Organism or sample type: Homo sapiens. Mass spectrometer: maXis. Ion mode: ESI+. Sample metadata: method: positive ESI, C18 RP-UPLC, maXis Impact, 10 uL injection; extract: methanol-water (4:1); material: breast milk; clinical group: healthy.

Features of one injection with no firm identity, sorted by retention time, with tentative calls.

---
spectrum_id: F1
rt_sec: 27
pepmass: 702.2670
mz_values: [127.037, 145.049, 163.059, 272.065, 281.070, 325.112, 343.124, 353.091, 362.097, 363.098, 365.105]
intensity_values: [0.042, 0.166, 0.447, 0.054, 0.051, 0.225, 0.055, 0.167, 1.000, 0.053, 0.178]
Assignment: No confident match or formula.

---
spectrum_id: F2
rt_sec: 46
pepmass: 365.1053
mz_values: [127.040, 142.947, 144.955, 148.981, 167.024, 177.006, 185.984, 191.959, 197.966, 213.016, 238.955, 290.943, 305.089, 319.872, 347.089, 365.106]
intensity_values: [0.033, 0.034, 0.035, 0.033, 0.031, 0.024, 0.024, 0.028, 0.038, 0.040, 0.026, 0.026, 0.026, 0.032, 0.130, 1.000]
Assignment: Best ion formula, uncertain: C12H22NaO11+. A better scan would help confirm this.

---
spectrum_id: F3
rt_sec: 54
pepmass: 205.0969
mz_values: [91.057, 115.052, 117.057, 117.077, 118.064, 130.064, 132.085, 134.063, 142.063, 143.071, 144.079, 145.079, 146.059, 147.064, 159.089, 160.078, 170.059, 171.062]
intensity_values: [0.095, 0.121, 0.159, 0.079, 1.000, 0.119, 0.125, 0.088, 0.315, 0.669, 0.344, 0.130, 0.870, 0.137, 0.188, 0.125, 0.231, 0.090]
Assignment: Likely formula C11H12N2O2 ([M+H]+, ion C11H13N2O2+). A better scan would help confirm this.
Structure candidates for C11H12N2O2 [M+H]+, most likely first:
Tryptophan, NC(Cc1c[nH]c2ccccc12)C(=O)O: 0.30
other: 0.70
Peak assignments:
117.057 C8H7N+•
118.064 C8H8N+ loss of C3H5NO2
130.064 C9H8N+ loss of C2H5NO2
146.059 C9H8NO+ loss of C2H5NO
170.059 C11H8NO+ loss of H2O + NH3

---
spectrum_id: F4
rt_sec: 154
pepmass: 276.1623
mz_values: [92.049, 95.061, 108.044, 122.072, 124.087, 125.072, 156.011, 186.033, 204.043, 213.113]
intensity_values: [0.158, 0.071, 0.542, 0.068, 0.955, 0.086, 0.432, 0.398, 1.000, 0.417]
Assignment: Not annotated.

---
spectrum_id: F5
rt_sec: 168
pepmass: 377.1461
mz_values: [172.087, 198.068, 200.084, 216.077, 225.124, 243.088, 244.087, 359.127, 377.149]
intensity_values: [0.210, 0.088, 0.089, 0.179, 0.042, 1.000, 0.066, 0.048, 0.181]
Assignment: [M+H]+ of C17H20N4O6, probably Riboflavin, Cc1cc2nc3c(=O)[nH]c(=O)nc-3n(CC(O)C(O)C(O)CO)c2cc1C. Class: Pteridines and derivatives.
Structure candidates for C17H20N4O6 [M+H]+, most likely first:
Riboflavin, Cc1cc2nc3c(=O)[nH]c(=O)nc-3n(CC(O)C(O)C(O)CO)c2cc1C: 0.90
other: 0.10
Peak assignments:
172.087 C10H10N3+
216.077 C11H10N3O2+
225.124 C11H17N2O3+
243.088 C12H11N4O2+ (piece *n1c2nc(=O)[nH]c(=O)c-2nc2cc(C)c(C)cc21)
244.087 C16H10N3+
377.149 C17H21N4O6+ precursor

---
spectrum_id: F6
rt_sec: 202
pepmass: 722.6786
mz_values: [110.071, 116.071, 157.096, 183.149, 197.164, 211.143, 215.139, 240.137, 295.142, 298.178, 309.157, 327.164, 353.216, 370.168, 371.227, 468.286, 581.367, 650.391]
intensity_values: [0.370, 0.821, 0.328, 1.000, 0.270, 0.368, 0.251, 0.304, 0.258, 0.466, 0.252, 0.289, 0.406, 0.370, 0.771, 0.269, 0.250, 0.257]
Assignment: Small ions: 116.071 C5H10NO2+, 110.071 C5H8N3+.

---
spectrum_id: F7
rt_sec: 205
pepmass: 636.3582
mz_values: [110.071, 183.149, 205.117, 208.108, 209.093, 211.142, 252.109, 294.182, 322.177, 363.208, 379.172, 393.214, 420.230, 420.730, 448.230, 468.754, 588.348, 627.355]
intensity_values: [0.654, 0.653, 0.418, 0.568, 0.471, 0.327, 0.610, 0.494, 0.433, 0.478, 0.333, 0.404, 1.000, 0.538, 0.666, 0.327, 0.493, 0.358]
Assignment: Small ions: 110.071 C5H8N3+.

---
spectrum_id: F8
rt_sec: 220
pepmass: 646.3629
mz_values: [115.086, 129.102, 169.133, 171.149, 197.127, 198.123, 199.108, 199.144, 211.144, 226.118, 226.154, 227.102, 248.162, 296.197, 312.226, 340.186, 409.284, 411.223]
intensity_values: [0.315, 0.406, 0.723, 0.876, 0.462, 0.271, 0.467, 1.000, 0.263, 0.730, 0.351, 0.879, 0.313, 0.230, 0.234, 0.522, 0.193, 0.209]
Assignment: Small ions: 129.102 C6H13N2O+, 115.086 C5H11N2O+.

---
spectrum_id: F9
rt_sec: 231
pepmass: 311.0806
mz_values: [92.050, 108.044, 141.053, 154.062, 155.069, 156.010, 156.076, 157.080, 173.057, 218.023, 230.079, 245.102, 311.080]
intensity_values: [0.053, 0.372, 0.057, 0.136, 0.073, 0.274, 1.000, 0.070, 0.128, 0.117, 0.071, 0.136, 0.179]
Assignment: [M+H]+ of C12H14N4O4S, probably Sulfadimethoxine, COc1cc(NS(=O)(=O)c2ccc(N)cc2)nc(OC)n1. Class: Benzene and substituted derivatives.
Structure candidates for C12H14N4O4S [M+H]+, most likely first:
Sulfadimethoxine, COc1cc(NS(=O)(=O)c2ccc(N)cc2)nc(OC)n1: 0.78
sulphamoprine, COc1cc(OC)nc(NS(=O)(=O)c2ccc(N)cc2)n1: 0.09
Sulfadoxine, COc1ncnc(NS(=O)(=O)c2ccc(N)cc2)c1OC: 0.05
other: 0.08
Peak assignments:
92.050 C6H6N+ (piece *c1ccc(N)cc1)
108.044 C6H6NO+
154.062 C6H8N3O2+ (piece *Nc1cc(OC)nc(OC)n1)
156.010 C6H6NO2S+ (piece *S(=O)(=O)c1ccc(N)cc1)
156.076 C6H10N3O2+ (piece *Nc1cc(OC)nc(OC)n1)
218.023 C6H8N3O4S+ (piece *S(=O)(=O)Nc1cc(OC)nc(OC)n1)
245.102 C12H13N4O2+ loss of H2O2S
311.080 C12H15N4O4S+ precursor

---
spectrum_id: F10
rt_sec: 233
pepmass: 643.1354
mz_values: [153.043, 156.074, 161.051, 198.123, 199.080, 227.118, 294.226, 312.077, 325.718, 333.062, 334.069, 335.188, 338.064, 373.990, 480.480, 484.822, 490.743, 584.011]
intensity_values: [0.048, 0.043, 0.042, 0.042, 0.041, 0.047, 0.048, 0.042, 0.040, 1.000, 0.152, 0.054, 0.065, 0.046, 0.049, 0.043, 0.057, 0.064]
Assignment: The ion is C24H28N8NaO8S2+. A better scan would help confirm this.
Peak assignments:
153.043 C8H6N2Na+
156.074 C4H11N3NaO2+
198.123 C9H16N3O2+

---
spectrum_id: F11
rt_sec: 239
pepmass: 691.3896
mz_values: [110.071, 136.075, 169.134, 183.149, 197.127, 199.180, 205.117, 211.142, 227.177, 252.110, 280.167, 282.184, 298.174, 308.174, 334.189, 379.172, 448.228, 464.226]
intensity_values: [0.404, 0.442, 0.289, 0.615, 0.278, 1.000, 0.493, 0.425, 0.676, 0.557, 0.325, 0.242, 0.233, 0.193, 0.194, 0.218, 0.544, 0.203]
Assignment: Small ions: 169.134 C9H17N2O+, 110.071 C5H8N3+.

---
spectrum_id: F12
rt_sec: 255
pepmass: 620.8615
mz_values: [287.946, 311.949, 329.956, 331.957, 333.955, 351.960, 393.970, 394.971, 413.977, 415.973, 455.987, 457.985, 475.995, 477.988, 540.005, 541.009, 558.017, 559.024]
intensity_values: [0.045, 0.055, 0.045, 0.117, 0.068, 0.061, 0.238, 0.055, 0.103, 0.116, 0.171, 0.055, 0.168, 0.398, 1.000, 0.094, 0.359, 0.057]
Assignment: Reads as inorganic or metal-containing ion.

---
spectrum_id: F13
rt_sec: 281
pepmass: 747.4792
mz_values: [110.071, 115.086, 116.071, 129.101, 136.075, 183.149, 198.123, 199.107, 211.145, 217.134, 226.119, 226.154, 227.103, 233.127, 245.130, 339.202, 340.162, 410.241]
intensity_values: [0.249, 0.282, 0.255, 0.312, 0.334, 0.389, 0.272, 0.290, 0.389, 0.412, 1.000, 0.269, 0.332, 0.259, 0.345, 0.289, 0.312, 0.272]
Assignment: Small ions: 116.071 C5H10NO2+, 115.086 C5H11N2O+, 110.071 C5H8N3+.

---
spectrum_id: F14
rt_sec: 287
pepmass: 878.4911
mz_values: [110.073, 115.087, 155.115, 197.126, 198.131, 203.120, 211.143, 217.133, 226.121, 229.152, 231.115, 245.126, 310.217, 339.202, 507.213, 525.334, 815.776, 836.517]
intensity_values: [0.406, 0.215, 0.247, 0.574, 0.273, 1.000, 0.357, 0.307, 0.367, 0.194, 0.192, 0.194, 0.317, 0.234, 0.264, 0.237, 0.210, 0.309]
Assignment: Small ions: 115.087 C5H11N2O+.

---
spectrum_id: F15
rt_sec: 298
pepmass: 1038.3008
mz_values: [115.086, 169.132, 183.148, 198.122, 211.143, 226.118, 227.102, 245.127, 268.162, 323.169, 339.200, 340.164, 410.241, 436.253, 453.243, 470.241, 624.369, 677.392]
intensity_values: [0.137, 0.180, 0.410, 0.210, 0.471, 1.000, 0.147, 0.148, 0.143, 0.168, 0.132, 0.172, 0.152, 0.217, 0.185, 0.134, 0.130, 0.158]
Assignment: Unknown.

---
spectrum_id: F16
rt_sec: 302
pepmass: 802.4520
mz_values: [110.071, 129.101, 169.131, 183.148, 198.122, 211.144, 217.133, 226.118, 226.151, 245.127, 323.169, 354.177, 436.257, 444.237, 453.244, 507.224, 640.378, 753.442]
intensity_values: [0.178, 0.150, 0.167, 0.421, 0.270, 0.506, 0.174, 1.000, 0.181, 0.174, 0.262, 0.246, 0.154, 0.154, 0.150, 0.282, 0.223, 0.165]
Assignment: Small ions: 110.071 C5H8N3+.

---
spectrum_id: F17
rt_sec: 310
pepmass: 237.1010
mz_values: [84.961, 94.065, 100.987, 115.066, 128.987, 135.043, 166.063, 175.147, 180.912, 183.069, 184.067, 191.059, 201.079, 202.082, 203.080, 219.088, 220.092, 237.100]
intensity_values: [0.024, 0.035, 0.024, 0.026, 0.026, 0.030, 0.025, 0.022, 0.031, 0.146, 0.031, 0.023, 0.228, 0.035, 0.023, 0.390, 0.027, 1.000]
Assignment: Losses from the precursor: 2 H2O to 201.079, 3 H2O to 183.069. Small ions: 94.065 C6H8N+.

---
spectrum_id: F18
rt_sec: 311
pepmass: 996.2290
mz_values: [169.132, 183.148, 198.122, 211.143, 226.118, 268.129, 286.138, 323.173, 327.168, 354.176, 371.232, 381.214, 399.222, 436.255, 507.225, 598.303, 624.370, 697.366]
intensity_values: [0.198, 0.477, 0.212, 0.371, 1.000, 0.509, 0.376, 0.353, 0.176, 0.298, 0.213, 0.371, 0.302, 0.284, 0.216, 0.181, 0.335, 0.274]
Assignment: No annotation.

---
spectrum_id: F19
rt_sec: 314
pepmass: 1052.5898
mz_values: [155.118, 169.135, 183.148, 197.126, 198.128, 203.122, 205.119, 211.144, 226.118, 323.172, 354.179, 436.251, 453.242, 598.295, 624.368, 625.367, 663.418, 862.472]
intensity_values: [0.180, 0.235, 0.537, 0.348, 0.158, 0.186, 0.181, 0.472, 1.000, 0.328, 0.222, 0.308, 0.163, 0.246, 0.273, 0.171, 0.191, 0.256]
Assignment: Small ions: 155.118 C8H15N2O+.

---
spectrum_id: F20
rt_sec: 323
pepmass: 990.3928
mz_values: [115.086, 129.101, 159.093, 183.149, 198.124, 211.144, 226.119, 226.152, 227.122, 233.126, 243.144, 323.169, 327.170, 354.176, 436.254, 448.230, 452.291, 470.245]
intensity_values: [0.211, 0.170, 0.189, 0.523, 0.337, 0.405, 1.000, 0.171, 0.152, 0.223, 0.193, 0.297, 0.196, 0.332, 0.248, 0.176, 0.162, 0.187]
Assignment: Small ions: 115.086 C5H11N2O+.

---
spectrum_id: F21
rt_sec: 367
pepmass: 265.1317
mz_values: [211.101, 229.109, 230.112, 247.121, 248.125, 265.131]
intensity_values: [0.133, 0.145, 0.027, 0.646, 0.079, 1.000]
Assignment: Losses from the precursor: H2O to 247.121, 3 H2O to 211.101. Formula candidates: C10H22N2O4P+ (score 0.12, explains 48%).

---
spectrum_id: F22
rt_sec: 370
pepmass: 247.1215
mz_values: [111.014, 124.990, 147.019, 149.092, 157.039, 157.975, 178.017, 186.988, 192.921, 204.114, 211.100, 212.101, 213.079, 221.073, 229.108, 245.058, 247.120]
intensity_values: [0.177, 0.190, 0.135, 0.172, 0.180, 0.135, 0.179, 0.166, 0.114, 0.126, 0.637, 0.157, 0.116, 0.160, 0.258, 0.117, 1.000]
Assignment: Losses from the precursor: 2 H2O to 211.100.

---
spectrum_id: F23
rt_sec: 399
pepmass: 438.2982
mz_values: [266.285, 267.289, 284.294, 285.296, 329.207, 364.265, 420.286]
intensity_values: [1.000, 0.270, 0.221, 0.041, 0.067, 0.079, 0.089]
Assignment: Likely the lipid LPE O-16:1 (C21H44NO6P, [M+H]+). A better scan would help confirm this.
Peak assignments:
266.285 C18H36N+
284.294 C18H38NO+
329.207 C14H34O6P+
420.286 C21H43NO5P+ loss of H2O

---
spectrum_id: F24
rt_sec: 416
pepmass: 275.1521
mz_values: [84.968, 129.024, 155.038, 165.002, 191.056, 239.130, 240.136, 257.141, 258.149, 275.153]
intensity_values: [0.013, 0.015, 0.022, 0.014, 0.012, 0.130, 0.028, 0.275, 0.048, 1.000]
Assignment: Losses from the precursor: H2O to 257.141, 2 H2O to 239.130.

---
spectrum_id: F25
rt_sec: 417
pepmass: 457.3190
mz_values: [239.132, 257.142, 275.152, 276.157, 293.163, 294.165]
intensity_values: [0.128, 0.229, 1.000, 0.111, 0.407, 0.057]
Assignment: Formula candidates: C24H46N2O4P+ (score 0.58, explains 65%). The first would be C24H45N2O4P as [M+H]+. Assuming C24H46N2O4P+: fragment formulas: 293.163 C12H26N2O4P+, 275.152 C12H24N2O3P+.
